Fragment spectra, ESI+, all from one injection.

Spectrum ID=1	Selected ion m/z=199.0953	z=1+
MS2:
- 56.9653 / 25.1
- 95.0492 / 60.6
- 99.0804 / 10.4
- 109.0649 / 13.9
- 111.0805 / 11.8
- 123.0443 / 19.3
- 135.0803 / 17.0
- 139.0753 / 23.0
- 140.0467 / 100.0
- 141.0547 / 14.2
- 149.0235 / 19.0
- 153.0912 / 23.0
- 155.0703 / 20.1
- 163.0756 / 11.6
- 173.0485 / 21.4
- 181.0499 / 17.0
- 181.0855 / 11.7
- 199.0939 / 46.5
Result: Losses from the precursor: H2O to 181.0855, C2H4O2 to 139.0753, CH2O2 + H2O to 135.0803. Fragments with one fitting formula: 155.0703 C8H11O3+, 153.0912 C9H13O2+, 141.0547 C7H9O3+, 135.0803 C9H11O+, 123.0443 C7H7O2+, 111.0805 C7H11O+, 109.0649 C7H9O+, 99.0804 C6H11O+, 95.0492 C6H7O+. tR 0.7 min.

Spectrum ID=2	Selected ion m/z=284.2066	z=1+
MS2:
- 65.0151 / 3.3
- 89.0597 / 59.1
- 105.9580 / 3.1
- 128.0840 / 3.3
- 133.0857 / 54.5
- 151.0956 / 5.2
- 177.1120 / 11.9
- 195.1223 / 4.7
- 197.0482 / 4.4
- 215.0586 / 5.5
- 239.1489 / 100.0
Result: Tentatively 3,6,9,12,15-Pentaoxaheptadecan-1-ol, CCOCCOCCOCCOCCOCCO (C12H26O6, [M+NH4]+). Likely class: Organooxygen compounds. (p = 0.54). tR 0.9 min.
Chance of each structure for C12H26O6 [M+NH4]+: 0.54 3,6,9,12,15-Pentaoxaheptadecan-1-ol, CCOCCOCCOCCOCCOCCO; 0.46 not listed
Peaks: 89.0597 C4H9O2+ (loss of C8H21NO4); 133.0857 C6H13O3+ (loss of C6H17NO3); 151.0956 C6H15O4+ (loss of C6H15NO2); 195.1223 C8H19O5+ (loss of C4H11NO); 239.1489 C10H23O6+ (loss of C2H7N)

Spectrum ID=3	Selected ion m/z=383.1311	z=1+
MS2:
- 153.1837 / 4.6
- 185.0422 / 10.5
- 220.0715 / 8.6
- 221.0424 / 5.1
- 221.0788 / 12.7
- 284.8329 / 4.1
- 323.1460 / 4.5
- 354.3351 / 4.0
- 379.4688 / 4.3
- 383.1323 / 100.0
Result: Likely formula C16H24O9 ([M+Na]+, ion C16H24NaO9+). (p = 0.75). tR 1.0 min.
Peaks: 185.0422 C6H10NaO5+ (loss of C10H14O4); 220.0715 C10H13NaO4+•; 221.0424 C9H10NaO5+ (loss of C7H14O4); 221.0788 C10H14NaO4+ (loss of C6H10O5); 383.1323 C16H24NaO9+ precursor

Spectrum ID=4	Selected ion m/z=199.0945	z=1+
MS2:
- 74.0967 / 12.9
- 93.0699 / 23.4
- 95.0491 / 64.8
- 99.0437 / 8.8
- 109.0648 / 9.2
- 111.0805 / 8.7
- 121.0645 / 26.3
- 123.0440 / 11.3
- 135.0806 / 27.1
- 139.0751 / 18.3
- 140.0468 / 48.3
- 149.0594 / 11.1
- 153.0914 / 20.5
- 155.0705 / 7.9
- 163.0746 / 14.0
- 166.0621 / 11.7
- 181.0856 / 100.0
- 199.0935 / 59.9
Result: Losses from the precursor: 2 H2O to 163.0746. Fragments with one fitting formula: 155.0705 C8H11O3+, 123.0440 C7H7O2+, 121.0645 C8H9O+, 99.0437 C5H7O2+, 95.0491 C6H7O+. tR 1.0 min.

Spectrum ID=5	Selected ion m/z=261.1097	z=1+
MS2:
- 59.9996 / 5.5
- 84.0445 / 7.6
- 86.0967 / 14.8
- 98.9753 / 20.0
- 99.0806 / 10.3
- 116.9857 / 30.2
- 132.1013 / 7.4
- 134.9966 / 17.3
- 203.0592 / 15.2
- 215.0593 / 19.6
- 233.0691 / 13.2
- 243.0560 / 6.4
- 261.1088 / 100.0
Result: Fragments with one fitting formula: 99.0806 C6H11O+, 86.0967 C5H12N+, 84.0445 C4H6NO+. Often a marker: 86.0967 (leucine or isoleucine immonium), 84.0445 (glutamate or glutamine fragment); isomers are possible. tR 1.1 min.

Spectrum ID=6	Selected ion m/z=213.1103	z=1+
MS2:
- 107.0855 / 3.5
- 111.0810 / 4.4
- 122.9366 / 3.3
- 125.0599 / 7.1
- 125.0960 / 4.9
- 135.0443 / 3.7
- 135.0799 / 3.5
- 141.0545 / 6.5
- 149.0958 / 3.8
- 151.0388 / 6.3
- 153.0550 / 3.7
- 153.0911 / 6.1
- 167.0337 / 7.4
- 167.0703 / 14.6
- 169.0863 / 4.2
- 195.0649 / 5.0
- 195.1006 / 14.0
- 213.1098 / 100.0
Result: Losses from the precursor: H2O to 195.1006. Fragments with one fitting formula: 169.0863 C9H13O3+, 153.0911 C9H13O2+, 153.0550 C8H9O3+, 149.0958 C10H13O+, 141.0545 C7H9O3+, 125.0960 C8H13O+, 107.0855 C8H11+. tR 1.2 min.

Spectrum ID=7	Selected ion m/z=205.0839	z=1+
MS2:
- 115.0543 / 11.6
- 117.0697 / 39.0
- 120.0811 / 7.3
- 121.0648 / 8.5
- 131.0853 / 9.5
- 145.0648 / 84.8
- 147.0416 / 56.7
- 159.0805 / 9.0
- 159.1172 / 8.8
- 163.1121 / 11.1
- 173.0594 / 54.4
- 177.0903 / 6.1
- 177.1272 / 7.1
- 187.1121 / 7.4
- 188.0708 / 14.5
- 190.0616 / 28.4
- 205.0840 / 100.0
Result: Best ion formula, uncertain: C10H14NaO3+. (p = 0.51). tR 1.2 min.
Chance of each structure for C10H14O3 [M+Na]+: 0.07 2,2,6-trimethyl-7,7a-dihydro-3aH-1,3-benzodioxol-4-one, CC1=CC(=O)C2OC(C)(C)OC2C1; 0.05 2,2,3a-trimethyl-4,7a-dihydro-1,3-benzodioxol-5-one, CC1(C)OC2C=CC(=O)CC2(C)O1; 0.04 5-[(4S)-2,2-dimethyl-1,3-dioxolan-4-yl]penta-2,4-dienal, CC1(C)OCC(C=CC=CC=O)O1; 0.04 2,2-dimethyl-4,4a,8,8a-tetrahydro-1,3-benzodioxin-5-one, CC1(C)OCC2C(=O)C=CCC2O1; 0.80 not listed
Peaks: 115.0543 C9H7+ (loss of CH7NaO3); 117.0697 C9H9+ (loss of CH5NaO3); 121.0648 C8H9O+ (loss of C2H5NaO2); 131.0853 C10H11+ (loss of H3NaO3); 145.0648 C10H9O+ (loss of H5NaO2); 147.0416 C7H8NaO2+ (loss of C3H6O); 205.0840 C10H14NaO3+ precursor

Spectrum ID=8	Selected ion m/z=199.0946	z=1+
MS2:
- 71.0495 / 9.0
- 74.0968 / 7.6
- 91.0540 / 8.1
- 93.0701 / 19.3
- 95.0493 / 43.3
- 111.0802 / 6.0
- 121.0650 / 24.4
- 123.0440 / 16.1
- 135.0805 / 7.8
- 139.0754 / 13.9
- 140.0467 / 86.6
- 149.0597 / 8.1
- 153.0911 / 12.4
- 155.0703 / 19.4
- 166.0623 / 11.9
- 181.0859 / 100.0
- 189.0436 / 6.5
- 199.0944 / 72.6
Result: Best ion formula, uncertain: C8H16NaO4+. This ion alone may not settle the call. tR 1.3 min.

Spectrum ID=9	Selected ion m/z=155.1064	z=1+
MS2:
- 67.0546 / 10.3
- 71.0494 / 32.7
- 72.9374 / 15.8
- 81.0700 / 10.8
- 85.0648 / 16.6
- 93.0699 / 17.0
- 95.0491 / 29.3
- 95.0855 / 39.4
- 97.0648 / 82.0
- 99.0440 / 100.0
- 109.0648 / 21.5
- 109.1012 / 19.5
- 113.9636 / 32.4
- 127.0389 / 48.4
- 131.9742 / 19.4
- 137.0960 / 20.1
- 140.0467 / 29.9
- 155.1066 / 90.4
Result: Likely formula C9H14O2 ([M+H]+, ion C9H15O2+). (p = 0.86). tR 1.3 min.
Peaks: 67.0546 C5H7+ (loss of C4H8O2); 71.0494 C4H7O+ (loss of C5H8O); 81.0700 C6H9+ (loss of C3H6O2); 85.0648 C5H9O+ (loss of C4H6O); 93.0699 C7H9+ (loss of C2H6O2); 95.0491 C6H7O+ (loss of C3H8O); 95.0855 C7H11+ (loss of C2H4O2); 97.0648 C6H9O+ (loss of C3H6O); 99.0440 C5H7O2+ (loss of C4H8); 109.0648 C7H9O+ (loss of C2H6O); 109.1012 C8H13+ (loss of CH2O2); 137.0960 C9H13O+ (loss of H2O); 155.1066 C9H15O2+ precursor

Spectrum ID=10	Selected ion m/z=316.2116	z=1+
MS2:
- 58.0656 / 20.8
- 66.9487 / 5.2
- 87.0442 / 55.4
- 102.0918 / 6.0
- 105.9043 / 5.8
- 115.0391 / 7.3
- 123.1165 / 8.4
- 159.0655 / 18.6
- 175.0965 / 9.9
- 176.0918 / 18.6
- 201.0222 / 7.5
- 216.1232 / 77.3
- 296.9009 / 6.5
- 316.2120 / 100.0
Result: Likely formula C16H29NO5 ([M+H]+, ion C16H30NO5+). (p = 0.90). tR 1.3 min.
Chance of each structure for C16H29NO5 [M+H]+: 0.49 COC(=O)CCC(=O)OCCN1C(C)(C)CC(O)CC1(C)C; 0.06 C=C(CC(=O)OC)OOCCN1C(C)(C)CC(O)CC1(C)C; 0.03 COC(=O)CCC(=O)OCCN1C(C)(C)CCC(O)C1(C)C; 0.42 not listed
Peaks: 58.0656 C3H8N+; 87.0442 C4H7O2+; 102.0918 C5H12NO+; 115.0391 C5H7O3+; 123.1165 C9H15+ (loss of C7H15NO5); 159.0655 C7H11O4+ (loss of C9H19NO); 175.0965 C8H15O4+ (loss of C8H15NO); 176.0918 C7H14NO4+ (loss of C9H16O); 216.1232 C10H18NO4+ (loss of C6H12O); 316.2120 C16H30NO5+ precursor

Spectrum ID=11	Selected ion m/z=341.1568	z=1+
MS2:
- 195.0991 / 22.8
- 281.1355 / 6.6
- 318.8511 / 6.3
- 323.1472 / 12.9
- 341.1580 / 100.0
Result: Likely formula C15H26O7 ([M+Na]+, ion C15H26NaO7+). A better scan would help confirm this. (p = 0.84). tR 1.4 min.
Peaks: 195.0991 C9H16NaO3+ (loss of C6H10O4); 281.1355 C13H22NaO5+ (loss of C2H4O2); 323.1472 C15H24NaO6+ (loss of H2O); 341.1580 C15H26NaO7+ precursor

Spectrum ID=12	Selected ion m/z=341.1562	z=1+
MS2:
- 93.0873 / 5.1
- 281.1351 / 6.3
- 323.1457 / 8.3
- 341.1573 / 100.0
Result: Best ion formula, uncertain: C15H26NaO7+. A better scan would help confirm this. (p = 0.79). tR 1.7 min.
Peaks: 281.1351 C13H22NaO5+ (loss of C2H4O2); 323.1457 C15H24NaO6+ (loss of H2O); 341.1573 C15H26NaO7+ precursor

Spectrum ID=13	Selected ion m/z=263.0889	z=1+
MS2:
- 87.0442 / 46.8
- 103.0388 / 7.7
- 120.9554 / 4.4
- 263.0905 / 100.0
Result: Best ion formula, uncertain: C12H16NaO5+. This ion alone may not settle the call. (p = 0.84). tR 1.8 min.
Peaks: 87.0442 C4H7O2+ (loss of C8H9NaO3); 103.0388 C4H7O3+ (loss of C8H9NaO2); 263.0905 C12H16NaO5+ precursor

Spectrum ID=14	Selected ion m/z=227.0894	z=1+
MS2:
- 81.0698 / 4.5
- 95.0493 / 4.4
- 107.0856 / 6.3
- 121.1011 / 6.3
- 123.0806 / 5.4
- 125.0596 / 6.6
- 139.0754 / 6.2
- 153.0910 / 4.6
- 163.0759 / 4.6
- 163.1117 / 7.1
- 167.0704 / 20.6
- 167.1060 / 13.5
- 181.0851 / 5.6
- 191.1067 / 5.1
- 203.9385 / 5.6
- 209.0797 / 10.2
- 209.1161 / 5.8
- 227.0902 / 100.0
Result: Losses from the precursor: H2O to 209.0797, CH2O2 to 181.0851. Fragments with one fitting formula: 125.0596 C7H9O2+, 121.1011 C9H13+, 81.0698 C6H9+. tR 1.9 min.

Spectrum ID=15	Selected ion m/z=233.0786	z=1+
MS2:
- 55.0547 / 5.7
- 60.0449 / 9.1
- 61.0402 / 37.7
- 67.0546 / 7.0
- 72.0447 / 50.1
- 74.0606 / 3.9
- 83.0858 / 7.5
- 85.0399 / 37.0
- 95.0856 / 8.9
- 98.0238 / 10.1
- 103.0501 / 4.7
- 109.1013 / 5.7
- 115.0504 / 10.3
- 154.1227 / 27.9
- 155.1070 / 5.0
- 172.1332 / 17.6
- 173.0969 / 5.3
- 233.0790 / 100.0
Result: Composition C11H14NaO4+; not identified further. May be an in-source fragment. Some main peaks are unassigned, so the spectrum may be mixed. tR 1.9 min.

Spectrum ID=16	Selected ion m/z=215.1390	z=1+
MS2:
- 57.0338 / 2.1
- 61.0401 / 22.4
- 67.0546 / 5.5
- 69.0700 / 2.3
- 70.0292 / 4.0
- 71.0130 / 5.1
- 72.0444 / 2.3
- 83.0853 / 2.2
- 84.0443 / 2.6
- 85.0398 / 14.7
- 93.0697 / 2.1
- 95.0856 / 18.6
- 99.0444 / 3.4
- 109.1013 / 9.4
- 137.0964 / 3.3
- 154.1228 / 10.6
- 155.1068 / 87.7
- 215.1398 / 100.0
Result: Tentatively Dethiobiotin, CC1NC(=O)NC1CCCCCC(=O)O (C10H18N2O3, [M+H]+). (p = 0.59). tR 2.1 min.
Chance of each structure for C10H18N2O3 [M+H]+: 0.59 Dethiobiotin, CC1NC(=O)NC1CCCCCC(=O)O; 0.41 not listed
Peaks: 67.0546 C5H7+ (loss of C5H12N2O3); 70.0292 C3H4NO+ (loss of C7H15NO2); 71.0130 C3H3O2+ (loss of C7H16N2O); 85.0398 C3H5N2O+ (loss of C7H14O2); 95.0856 C7H11+ (loss of C3H8N2O3); 109.1013 C8H13+ (loss of C2H6N2O3); 154.1228 C9H16NO+ (loss of CH3NO2); 155.1068 C9H15O2+ (loss of CH4N2O); 215.1398 C10H19N2O3+ precursor

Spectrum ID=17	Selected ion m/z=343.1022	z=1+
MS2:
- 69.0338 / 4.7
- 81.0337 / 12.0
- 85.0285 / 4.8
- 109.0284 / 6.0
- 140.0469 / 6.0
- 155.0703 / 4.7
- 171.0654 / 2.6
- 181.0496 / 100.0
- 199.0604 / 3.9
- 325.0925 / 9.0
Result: [M+H-H2O]+ of C15H20O10; a weak lead is COc1cc(C(=O)OCC2OC(O)C(O)C(O)C2O)cc(OC)c1O or something close to it. (p = 0.59). tR 2.3 min.
Chance of each structure for C15H20O10 [M+H-H2O]+: 0.59 COc1cc(C(=O)OCC2OC(O)C(O)C(O)C2O)cc(OC)c1O; 0.05 Benzoic acid + 1O, 2MeO, O-Hex, COc1cc(C(=O)OC2OC(CO)C(O)C(O)C2O)cc(OC)c1O; 0.36 not listed
Peaks: 69.0338 C4H5O+; 81.0337 C5H5O+; 85.0285 C4H5O2+; 109.0284 C6H5O2+; 155.0703 C8H11O3+ (loss of C7H8O6); 181.0496 C9H9O4+ (loss of C6H10O5); 325.0925 C15H17O8+ (loss of H2O)

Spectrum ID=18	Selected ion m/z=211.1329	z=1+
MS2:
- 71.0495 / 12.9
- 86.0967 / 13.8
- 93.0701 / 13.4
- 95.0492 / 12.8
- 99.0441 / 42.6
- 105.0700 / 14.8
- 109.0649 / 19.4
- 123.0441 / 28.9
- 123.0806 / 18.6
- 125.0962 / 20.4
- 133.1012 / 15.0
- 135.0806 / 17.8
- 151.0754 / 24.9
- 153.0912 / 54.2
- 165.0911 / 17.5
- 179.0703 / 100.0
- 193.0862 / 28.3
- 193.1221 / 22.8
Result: Losses from the precursor: H2O to 193.1221, C2H6O to 165.0911. Fragments with one fitting formula: 165.0911 C10H13O2+, 153.0912 C9H13O2+, 151.0754 C9H11O2+, 135.0806 C9H11O+, 133.1012 C10H13+, 125.0962 C8H13O+, 123.0806 C8H11O+, 123.0441 C7H7O2+, 109.0649 C7H9O+, 105.0700 C8H9+, 99.0441 C5H7O2+, 95.0492 C6H7O+, 93.0701 C7H9+, 86.0967 C5H12N+, 71.0495 C4H7O+. tR 2.4 min.

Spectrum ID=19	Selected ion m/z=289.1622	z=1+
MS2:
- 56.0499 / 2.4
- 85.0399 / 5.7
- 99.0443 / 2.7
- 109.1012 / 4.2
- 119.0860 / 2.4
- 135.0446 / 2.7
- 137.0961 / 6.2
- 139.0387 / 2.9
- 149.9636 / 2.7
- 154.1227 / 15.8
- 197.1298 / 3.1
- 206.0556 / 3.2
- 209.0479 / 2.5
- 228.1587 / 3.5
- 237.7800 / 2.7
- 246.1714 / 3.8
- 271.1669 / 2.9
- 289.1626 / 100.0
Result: Fragments with one fitting formula: 154.1227 C9H16NO+, 137.0961 C9H13O+, 119.0860 C9H11+, 109.1012 C8H13+, 85.0399 C3H5N2O+, 56.0499 C3H6N+. tR 2.4 min.

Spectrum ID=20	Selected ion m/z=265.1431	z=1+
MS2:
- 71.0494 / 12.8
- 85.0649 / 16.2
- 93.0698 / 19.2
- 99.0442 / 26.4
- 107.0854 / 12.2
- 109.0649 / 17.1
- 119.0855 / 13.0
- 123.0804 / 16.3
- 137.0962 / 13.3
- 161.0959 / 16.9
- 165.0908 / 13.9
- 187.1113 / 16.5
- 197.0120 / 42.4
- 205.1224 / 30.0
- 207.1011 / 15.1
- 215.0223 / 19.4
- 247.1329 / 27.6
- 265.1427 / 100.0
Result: Composition C15H21O4+; not identified further. (p = 1.00). tR 3.3 min.
Peaks: 71.0494 C4H7O+ (loss of C11H14O3); 85.0649 C5H9O+ (loss of C10H12O3); 93.0698 C7H9+ (loss of C8H12O4); 99.0442 C5H7O2+ (loss of C10H14O2); 107.0854 C8H11+ (loss of C7H10O4); 109.0649 C7H9O+ (loss of C8H12O3); 119.0855 C9H11+ (loss of C6H10O4); 123.0804 C8H11O+ (loss of C7H10O3); 137.0962 C9H13O+ (loss of C6H8O3); 161.0959 C11H13O+ (loss of C4H8O3); 165.0908 C10H13O2+ (loss of C5H8O2); 187.1113 C13H15O+ (loss of C2H6O3); 205.1224 C13H17O2+ (loss of C2H4O2); 207.1011 C12H15O3+ (loss of C3H6O); 247.1329 C15H19O3+ (loss of H2O); 265.1427 C15H21O4+ precursor

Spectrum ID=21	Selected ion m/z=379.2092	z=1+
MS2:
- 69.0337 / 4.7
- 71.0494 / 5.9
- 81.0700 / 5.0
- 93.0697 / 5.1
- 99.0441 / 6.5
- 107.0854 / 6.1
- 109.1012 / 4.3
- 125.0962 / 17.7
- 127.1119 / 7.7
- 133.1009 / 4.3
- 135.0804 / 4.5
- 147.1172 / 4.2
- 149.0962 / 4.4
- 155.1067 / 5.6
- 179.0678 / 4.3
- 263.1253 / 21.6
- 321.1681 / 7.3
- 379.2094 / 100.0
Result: Best ion formula, uncertain: C19H32NaO6+. A better scan would help confirm this. (p = 0.86). tR 3.6 min.
Peaks: 69.0337 C4H5O+; 71.0494 C4H7O+; 81.0700 C6H9+; 93.0697 C7H9+; 99.0441 C5H7O2+; 107.0854 C8H11+; 109.1012 C8H13+; 125.0962 C8H13O+; 127.1119 C8H15O+; 133.1009 C10H13+; 135.0804 C9H11O+; 147.1172 C11H15+; 149.0962 C10H13O+; 155.1067 C9H15O2+; 179.0678 C8H12NaO3+; 263.1253 C13H20NaO4+ (loss of C6H12O2); 321.1681 C16H26NaO5+ (loss of C3H6O); 379.2094 C19H32NaO6+ precursor

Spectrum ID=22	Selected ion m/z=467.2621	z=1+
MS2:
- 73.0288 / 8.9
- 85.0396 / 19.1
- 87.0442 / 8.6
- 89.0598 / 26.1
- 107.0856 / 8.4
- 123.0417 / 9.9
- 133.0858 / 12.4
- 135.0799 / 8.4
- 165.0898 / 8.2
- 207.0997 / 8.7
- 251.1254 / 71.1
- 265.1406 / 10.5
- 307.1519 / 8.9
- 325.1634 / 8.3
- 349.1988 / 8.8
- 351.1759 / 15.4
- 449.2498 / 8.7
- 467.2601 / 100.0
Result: Best ion formula, uncertain: C23H40NaO8+. A better scan would help confirm this. (p = 0.68). tR 3.6 min.
Peaks: 73.0288 C3H5O2+; 87.0442 C4H7O2+; 89.0598 C4H9O2+; 107.0856 C8H11+; 123.0417 C5H8NaO2+; 133.0858 C6H13O3+; 135.0799 C9H11O+; 207.0997 C10H16NaO3+; 251.1254 C12H20NaO4+; 265.1406 C13H22NaO4+; 307.1519 C15H24NaO5+ (loss of C8H16O3); 349.1988 C18H30NaO5+ (loss of C5H10O3); 449.2498 C23H38NaO7+ (loss of H2O); 467.2601 C23H40NaO8+ precursor

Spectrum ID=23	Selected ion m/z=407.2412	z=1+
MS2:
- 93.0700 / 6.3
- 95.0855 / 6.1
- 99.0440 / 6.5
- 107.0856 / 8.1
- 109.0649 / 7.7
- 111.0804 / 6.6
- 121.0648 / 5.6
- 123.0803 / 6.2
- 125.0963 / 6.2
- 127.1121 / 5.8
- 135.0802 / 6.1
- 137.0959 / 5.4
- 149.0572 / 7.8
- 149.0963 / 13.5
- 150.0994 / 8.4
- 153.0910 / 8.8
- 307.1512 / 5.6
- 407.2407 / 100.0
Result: Best ion formula, uncertain: C21H36NaO6+. A better scan would help confirm this. (p = 0.56). tR 3.7 min.
Peaks: 93.0700 C7H9+; 95.0855 C7H11+; 99.0440 C5H7O2+; 107.0856 C8H11+; 109.0649 C7H9O+; 111.0804 C7H11O+; 121.0648 C8H9O+; 123.0803 C8H11O+; 125.0963 C8H13O+; 127.1121 C8H15O+; 135.0802 C9H11O+; 137.0959 C9H13O+; 149.0572 C7H10NaO2+; 149.0963 C10H13O+; 153.0910 C9H13O2+; 307.1512 C15H24NaO5+ (loss of C6H12O); 407.2407 C21H36NaO6+ precursor

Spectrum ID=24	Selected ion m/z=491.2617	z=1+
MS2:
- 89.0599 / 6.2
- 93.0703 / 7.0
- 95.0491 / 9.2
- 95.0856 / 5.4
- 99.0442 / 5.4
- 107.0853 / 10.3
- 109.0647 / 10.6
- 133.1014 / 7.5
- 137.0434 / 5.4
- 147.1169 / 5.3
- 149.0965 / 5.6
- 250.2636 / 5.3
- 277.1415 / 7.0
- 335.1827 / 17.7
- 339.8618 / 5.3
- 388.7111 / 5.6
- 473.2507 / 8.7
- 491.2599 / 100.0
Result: Best ion formula, uncertain: C25H40NaO8+. (p = 0.87). tR 3.7 min.
Peaks: 89.0599 C4H9O2+; 93.0703 C7H9+; 95.0491 C6H7O+; 95.0856 C7H11+; 99.0442 C5H7O2+; 107.0853 C8H11+; 109.0647 C7H9O+; 133.1014 C10H13+; 147.1169 C11H15+; 149.0965 C10H13O+; 277.1415 C14H22NaO4+; 335.1827 C17H28NaO5+ (loss of C8H12O3); 473.2507 C25H38NaO7+ (loss of H2O); 491.2599 C25H40NaO8+ precursor

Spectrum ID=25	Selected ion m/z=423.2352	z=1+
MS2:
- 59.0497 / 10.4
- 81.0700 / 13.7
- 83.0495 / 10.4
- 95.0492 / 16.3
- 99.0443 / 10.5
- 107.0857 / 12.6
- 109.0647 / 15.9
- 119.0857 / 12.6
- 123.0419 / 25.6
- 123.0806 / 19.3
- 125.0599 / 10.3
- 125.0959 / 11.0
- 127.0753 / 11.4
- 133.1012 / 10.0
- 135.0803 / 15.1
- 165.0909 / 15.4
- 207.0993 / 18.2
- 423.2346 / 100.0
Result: Best ion formula, uncertain: C21H36NaO7+. (p = 0.83). tR 3.8 min.
Peaks: 59.0497 C3H7O+; 81.0700 C6H9+; 83.0495 C5H7O+; 95.0492 C6H7O+; 99.0443 C5H7O2+; 107.0857 C8H11+; 109.0647 C7H9O+; 119.0857 C9H11+; 123.0419 C5H8NaO2+; 123.0806 C8H11O+; 125.0599 C7H9O2+; 125.0959 C8H13O+; 127.0753 C7H11O2+; 133.1012 C10H13+; 135.0803 C9H11O+; 165.0909 C10H13O2+; 207.0993 C10H16NaO3+; 423.2346 C21H36NaO7+ precursor

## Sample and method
Species: Homo sapiens
MS platform: Q Exactive
Study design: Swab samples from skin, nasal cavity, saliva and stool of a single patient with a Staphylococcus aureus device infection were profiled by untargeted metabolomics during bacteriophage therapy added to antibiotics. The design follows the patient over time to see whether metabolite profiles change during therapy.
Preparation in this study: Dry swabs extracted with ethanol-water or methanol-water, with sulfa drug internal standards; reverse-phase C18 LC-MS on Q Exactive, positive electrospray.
Extract: ethanol-water (1:1)
Method: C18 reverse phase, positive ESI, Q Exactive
Clinical group: Staphylococcus aureus device infection
Treatment: bacteriophage therapy with antibiotics
Time: day 7
Material: skin swab
Project: Bacteriophage
